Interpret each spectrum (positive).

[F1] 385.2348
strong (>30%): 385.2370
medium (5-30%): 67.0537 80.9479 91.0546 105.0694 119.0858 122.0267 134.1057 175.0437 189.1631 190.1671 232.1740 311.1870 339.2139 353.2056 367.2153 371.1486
Best ion formula, uncertain: C22H34NaO4+. A better scan would help confirm this. The spectrum may be mixed. Eluted at 834 s. CE 32.

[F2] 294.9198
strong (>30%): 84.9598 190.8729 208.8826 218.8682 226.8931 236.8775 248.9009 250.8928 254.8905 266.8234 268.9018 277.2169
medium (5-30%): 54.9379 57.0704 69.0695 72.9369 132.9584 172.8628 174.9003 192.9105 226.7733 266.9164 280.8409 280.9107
Reads as inorganic or metal-containing ion. The spectrum may be mixed. Eluted at 835 s. CE 32.

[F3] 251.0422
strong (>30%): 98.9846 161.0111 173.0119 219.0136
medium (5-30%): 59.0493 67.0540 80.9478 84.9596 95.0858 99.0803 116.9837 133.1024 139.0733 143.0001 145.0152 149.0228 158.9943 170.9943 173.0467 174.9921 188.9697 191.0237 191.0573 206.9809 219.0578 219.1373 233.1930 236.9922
Reads as metal adduct ion. The spectrum may be mixed. Eluted at 833 s. CE 32.

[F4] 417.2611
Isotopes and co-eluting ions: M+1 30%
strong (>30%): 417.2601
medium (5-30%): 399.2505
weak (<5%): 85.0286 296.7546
Best ion formula, uncertain: C23H38NaO5+. Eluted at 832 s. CE 32.
Possible structures for C23H38O5 [M+Na]+ (probability): CCCC(C)(C)CCC(O)C=CC1C(O)CC(=O)C1CC=CCCCC(=O)O: 22%; Butaprost (free acid), CCCC1(C(O)CC=CC2C(O)CC(=O)C2CCCCCCC(=O)O)CCC1: 6%; CCC(C)C(C)CCC(O)C=CC1C(O)CC(=O)C1CC=CCCCC(=O)O: 4%; none of these: 68%
Peak assignments: 85.0286: C4H5O2+; 399.2505: C23H36NaO4+; 417.2601: precursor

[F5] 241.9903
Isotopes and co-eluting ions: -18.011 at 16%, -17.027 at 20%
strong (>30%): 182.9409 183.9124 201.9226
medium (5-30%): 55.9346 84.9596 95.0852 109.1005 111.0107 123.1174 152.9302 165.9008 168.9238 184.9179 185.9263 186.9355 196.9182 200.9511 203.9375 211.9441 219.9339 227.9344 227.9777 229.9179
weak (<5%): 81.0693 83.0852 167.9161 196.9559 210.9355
Reads as inorganic or metal-containing ion. Eluted at 835 s. CE 32.

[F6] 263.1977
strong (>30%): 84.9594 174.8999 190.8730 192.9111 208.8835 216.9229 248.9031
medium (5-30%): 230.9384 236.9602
Reads as inorganic or metal-containing ion. The spectrum may be mixed. Eluted at 832 s. CE 32.

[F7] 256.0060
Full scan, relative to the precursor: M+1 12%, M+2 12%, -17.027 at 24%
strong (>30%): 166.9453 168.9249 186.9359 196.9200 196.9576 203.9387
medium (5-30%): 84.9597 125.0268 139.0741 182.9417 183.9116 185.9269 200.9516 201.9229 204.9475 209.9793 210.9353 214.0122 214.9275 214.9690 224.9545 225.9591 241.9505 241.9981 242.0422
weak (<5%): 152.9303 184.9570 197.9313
Reads as inorganic or metal-containing ion. Eluted at 835 s. CE 32.

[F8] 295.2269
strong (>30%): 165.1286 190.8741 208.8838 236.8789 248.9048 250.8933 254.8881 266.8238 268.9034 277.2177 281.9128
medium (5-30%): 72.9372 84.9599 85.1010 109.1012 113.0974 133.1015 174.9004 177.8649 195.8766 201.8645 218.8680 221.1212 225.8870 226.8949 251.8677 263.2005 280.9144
Neutral losses: H2O to 277.2177. Small ions: 133.1015 C10H13+, 109.1012 C8H13+, 85.1010 C6H13+. The spectrum may be mixed. Eluted at 832 s. CE 32.

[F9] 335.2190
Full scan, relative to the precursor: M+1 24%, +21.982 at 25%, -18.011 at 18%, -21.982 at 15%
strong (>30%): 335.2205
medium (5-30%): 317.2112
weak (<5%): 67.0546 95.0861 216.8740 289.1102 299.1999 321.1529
Best ion formula, uncertain: C18H32NaO4+. A better scan would help confirm this. Eluted at 832 s. CE 32.

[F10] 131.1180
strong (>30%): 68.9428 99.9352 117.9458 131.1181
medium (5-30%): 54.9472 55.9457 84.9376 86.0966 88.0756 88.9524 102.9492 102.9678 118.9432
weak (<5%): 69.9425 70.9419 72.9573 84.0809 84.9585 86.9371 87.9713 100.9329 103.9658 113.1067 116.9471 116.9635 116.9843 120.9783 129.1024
Reads as inorganic or metal-containing ion. The spectrum may be mixed. Eluted at 834 s. CE 32.

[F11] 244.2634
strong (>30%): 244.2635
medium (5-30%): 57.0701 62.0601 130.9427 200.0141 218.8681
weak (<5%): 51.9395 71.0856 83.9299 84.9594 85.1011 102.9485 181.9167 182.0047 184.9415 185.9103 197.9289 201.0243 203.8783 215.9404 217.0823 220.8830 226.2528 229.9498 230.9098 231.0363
Ion C15H34NO+, likely [M+H]+ of C15H33NO; structure open. The spectrum may be mixed. Eluted at 834 s. CE 32.

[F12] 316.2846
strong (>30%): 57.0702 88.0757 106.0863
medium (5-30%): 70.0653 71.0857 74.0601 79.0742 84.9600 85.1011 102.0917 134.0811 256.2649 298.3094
Ion C18H38NO3+, likely [M+H]+ of C18H37NO3; structure open. The spectrum may be mixed. Eluted at 833 s. CE 32.
Possible structures for C18H37NO3 [M+H]+ (probability): N,N-bis(2-hydroxyethyl)tetradecanamide, CCCCCCCCCCCCCC(=O)N(CCO)CCO: 25%; none of these: 75%
Peak assignments: 57.0702: C4H9+; 70.0653: C4H8N+; 71.0857: C5H11+; 74.0601: C3H8NO+; 85.1011: C6H13+; 88.0757: C4H10NO+; 102.0917: C5H12NO+; 106.0863: C4H12NO2+; 134.0811: C5H12NO3+

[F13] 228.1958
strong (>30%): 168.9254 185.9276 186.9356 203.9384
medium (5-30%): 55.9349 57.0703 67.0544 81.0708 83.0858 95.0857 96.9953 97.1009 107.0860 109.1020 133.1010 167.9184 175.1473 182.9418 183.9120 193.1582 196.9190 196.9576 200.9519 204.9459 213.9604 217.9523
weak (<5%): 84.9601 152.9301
Best ion formula, uncertain: C13H26NO2+. Much of the strong signal is not assigned to this ion. The spectrum may be mixed. Eluted at 835 s. CE 32.

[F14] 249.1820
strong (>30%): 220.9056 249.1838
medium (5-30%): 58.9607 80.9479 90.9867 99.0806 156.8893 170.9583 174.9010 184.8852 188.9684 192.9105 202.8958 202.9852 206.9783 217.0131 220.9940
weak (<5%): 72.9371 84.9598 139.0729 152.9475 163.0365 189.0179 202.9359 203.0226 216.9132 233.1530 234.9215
Reads as inorganic or metal-containing ion. The spectrum may be mixed. Eluted at 835 s. CE 32.

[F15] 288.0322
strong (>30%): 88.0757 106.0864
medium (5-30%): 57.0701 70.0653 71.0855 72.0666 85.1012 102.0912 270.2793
Small ions: 85.1012 C6H13+, 71.0855 C5H11+, 70.0653 C4H8N+, 57.0701 C4H9+. Commonly read as 70.0653 (proline immonium), though other structures fit. The spectrum may be mixed. Eluted at 834 s. CE 32.

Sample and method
Source: Homo sapiens
Mass spectrometer: Thermo Q Exactive HF-X Orbitrap
Preparation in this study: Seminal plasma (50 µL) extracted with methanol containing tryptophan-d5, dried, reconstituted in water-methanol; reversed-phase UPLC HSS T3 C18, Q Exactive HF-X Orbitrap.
This injection: clinical group: low semen quality; material: seminal plasma; birth outcome: Not-live birth; seminal quality: LSQ
Study: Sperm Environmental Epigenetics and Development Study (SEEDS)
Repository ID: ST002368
